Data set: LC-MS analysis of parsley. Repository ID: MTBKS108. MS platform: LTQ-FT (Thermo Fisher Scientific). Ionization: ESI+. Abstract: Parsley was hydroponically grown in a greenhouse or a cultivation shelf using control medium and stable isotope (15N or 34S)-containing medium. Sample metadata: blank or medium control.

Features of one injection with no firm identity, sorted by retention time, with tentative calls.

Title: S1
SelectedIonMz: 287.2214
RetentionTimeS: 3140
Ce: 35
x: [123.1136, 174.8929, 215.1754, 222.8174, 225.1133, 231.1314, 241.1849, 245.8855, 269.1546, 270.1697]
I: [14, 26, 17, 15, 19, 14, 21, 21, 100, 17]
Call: Best ion formula, uncertain: C16H31O4+. Some main peaks are unassigned, so the spectrum may be mixed.

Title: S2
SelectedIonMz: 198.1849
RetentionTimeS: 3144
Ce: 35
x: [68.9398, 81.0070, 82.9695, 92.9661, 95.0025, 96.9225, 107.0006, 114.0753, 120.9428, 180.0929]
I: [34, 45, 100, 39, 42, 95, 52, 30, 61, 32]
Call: Best ion formula, uncertain: C12H24NO+. Some main peaks are unassigned, so the spectrum may be mixed. The spectrum may be mixed.

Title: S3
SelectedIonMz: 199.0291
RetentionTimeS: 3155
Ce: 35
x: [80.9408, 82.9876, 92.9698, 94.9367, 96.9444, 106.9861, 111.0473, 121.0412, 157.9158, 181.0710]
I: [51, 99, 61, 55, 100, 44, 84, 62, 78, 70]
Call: No annotation.

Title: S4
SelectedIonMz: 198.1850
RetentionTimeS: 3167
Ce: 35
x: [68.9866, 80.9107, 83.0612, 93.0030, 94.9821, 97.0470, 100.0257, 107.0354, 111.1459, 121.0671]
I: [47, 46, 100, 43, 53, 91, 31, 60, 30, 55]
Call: Best ion formula, uncertain: C12H24NO+. Some main peaks are unassigned, so the spectrum may be mixed.

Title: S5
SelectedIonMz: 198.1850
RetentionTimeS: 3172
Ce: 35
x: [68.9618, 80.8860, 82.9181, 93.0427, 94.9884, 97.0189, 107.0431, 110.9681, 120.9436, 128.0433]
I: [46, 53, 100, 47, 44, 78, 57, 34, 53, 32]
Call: Best ion formula, uncertain: C12H24NO+. Some main peaks are unassigned, so the spectrum may be mixed.

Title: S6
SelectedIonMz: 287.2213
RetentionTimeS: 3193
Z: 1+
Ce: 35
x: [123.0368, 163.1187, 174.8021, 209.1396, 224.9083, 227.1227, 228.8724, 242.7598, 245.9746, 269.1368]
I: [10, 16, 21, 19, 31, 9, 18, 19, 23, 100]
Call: Best ion formula, uncertain: C16H31O4+. Some main peaks are unassigned, so the spectrum may be mixed.

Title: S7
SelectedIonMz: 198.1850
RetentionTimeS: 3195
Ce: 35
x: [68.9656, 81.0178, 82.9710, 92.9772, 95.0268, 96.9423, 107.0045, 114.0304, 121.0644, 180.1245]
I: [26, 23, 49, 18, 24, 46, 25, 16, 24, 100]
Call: Best ion formula, uncertain: C12H24NO+. Some main peaks are unassigned, so the spectrum may be mixed.

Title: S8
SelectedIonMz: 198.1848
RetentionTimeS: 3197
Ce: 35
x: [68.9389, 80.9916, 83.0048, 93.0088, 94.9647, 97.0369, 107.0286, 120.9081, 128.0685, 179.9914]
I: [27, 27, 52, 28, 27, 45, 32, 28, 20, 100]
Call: Best ion formula, uncertain: C12H24NO+. Some main peaks are unassigned, so the spectrum may be mixed.

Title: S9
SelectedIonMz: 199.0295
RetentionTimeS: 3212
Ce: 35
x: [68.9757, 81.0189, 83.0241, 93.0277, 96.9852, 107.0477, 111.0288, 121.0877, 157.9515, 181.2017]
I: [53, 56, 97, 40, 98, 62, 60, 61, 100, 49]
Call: Not annotated.

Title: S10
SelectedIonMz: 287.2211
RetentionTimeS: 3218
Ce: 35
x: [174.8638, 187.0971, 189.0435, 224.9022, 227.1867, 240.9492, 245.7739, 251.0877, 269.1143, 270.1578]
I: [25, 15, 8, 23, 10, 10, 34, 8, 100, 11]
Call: Best ion formula, uncertain: C16H31O4+. A better scan would help confirm this. Some main peaks are unassigned, so the spectrum may be mixed.

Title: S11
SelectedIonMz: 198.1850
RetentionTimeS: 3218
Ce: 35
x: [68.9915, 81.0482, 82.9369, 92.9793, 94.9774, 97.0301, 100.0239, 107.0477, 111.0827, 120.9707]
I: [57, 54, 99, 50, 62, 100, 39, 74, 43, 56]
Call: Best ion formula, uncertain: C12H24NO+. Some main peaks are unassigned, so the spectrum may be mixed.

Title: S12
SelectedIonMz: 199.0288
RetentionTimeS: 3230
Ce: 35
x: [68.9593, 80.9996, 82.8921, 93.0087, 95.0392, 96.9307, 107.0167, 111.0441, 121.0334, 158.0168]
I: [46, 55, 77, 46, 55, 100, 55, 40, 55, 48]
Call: Unassigned.

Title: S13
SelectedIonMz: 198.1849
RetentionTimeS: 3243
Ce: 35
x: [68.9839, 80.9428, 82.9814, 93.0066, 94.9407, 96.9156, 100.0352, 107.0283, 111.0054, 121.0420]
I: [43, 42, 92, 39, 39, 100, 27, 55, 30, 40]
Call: Best ion formula, uncertain: C12H24NO+. Some main peaks are unassigned, so the spectrum may be mixed.

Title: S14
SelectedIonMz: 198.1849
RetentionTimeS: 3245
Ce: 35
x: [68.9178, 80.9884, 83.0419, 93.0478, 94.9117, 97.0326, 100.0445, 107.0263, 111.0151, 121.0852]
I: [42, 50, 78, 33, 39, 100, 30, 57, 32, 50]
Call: Best ion formula, uncertain: C12H24NO+. Some main peaks are unassigned, so the spectrum may be mixed. The spectrum may be mixed.

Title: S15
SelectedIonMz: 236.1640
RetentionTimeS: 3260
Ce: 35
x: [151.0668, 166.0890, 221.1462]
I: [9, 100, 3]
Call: Best ion formula, uncertain: C14H22NO2+. The call may need more than this one scan. Some main peaks are unassigned, so the spectrum may be mixed.

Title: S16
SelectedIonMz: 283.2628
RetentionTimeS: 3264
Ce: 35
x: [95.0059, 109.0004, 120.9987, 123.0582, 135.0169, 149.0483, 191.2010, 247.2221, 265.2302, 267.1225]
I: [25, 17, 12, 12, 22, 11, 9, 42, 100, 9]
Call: Best ion formula, uncertain: C18H35O2+. Some main peaks are unassigned, so the spectrum may be mixed.

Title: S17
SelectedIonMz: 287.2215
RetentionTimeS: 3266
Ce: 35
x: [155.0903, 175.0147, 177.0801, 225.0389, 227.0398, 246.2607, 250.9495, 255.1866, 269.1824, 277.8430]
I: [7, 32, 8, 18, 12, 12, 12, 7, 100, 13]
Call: Best ion formula, uncertain: C16H31O4+. Some main peaks are unassigned, so the spectrum may be mixed.

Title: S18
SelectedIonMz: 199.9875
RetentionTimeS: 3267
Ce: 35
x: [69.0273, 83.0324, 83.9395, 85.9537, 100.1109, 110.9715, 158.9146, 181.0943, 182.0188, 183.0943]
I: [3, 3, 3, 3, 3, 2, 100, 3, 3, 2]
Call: Reads as inorganic or metal-containing ion. A better scan would help confirm this. The spectrum may be mixed.

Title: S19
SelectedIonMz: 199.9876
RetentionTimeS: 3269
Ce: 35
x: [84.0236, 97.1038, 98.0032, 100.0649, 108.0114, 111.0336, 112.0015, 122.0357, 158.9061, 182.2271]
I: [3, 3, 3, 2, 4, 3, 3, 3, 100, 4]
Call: Reads as inorganic or metal-containing ion. A better scan would help confirm this.

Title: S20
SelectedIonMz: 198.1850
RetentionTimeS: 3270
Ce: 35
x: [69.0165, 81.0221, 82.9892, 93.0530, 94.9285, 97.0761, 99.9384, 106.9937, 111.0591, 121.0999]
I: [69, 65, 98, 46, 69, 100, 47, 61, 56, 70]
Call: Best ion formula, uncertain: C12H24NO+. Some main peaks are unassigned, so the spectrum may be mixed.

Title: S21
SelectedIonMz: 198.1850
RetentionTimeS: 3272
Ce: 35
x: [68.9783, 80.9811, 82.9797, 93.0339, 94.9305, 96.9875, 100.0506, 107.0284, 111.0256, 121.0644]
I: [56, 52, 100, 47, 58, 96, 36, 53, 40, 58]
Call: Best ion formula, uncertain: C12H24NO+. Some main peaks are unassigned, so the spectrum may be mixed.

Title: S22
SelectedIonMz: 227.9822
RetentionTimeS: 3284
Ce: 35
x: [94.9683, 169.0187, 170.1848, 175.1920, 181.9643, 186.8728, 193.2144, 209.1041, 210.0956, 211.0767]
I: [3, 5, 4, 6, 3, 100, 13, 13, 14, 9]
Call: Reads as inorganic or metal-containing ion. A better scan would help confirm this.

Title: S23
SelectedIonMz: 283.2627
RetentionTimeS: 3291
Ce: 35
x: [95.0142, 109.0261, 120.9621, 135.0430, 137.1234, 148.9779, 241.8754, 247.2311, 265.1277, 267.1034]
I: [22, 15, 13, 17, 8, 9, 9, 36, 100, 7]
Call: Best ion formula, uncertain: C18H35O2+. Some main peaks are unassigned, so the spectrum may be mixed.

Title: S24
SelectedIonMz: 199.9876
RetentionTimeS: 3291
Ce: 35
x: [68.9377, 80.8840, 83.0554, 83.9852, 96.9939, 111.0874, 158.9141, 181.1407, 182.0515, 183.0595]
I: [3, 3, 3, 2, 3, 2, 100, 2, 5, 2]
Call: Reads as inorganic or metal-containing ion. A better scan would help confirm this. The spectrum may be mixed.

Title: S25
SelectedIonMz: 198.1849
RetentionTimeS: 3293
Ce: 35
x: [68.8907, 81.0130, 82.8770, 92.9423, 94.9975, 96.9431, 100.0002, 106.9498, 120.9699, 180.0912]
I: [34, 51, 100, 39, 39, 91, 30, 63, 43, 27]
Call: Best ion formula, uncertain: C12H24NO+. Some main peaks are unassigned, so the spectrum may be mixed. The spectrum may be mixed.

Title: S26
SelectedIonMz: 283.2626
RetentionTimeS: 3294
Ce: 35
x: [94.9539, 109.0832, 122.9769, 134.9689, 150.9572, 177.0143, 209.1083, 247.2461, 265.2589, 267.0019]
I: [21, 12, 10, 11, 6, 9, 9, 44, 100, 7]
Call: Best ion formula, uncertain: C18H35O2+. Some main peaks are unassigned, so the spectrum may be mixed.

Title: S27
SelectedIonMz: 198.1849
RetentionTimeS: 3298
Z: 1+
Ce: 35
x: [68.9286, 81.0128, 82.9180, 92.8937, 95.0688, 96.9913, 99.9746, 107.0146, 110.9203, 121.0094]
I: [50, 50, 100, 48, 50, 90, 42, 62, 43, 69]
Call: Best ion formula, uncertain: C12H24NO+. Some main peaks are unassigned, so the spectrum may be mixed.

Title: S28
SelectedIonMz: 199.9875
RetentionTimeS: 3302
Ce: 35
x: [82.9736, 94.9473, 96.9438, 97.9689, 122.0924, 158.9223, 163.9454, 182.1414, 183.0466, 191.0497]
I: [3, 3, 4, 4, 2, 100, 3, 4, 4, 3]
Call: Reads as inorganic or metal-containing ion. A better scan would help confirm this.

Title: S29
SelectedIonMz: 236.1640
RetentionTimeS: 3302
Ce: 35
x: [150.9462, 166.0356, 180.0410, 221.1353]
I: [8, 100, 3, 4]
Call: Best ion formula, uncertain: C14H22NO2+. Some main peaks are unassigned, so the spectrum may be mixed.

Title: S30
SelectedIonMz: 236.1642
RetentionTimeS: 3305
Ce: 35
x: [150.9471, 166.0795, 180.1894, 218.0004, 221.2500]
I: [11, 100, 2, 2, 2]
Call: Best ion formula, uncertain: C14H22NO2+. Some main peaks are unassigned, so the spectrum may be mixed. The spectrum may be mixed.

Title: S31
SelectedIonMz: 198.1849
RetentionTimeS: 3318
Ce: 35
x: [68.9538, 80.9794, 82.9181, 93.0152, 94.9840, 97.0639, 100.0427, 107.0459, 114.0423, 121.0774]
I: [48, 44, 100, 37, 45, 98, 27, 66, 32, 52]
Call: Best ion formula, uncertain: C12H24NO+. Some main peaks are unassigned, so the spectrum may be mixed.

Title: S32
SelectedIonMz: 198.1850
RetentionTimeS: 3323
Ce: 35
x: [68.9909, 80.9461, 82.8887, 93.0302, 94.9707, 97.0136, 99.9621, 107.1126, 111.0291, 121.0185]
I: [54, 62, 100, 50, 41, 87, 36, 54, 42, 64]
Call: Best ion formula, uncertain: C12H24NO+. Some main peaks are unassigned, so the spectrum may be mixed.

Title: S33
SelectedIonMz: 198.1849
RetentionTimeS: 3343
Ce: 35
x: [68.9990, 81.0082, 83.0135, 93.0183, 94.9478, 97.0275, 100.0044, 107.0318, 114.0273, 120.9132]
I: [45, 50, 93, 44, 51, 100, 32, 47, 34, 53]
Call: Best ion formula, uncertain: C12H24NO+. Some main peaks are unassigned, so the spectrum may be mixed.

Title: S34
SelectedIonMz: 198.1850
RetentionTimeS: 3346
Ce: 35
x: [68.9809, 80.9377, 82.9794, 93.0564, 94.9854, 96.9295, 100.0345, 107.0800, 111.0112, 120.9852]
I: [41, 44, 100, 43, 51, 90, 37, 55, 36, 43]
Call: Best ion formula, uncertain: C12H24NO+. Some main peaks are unassigned, so the spectrum may be mixed.
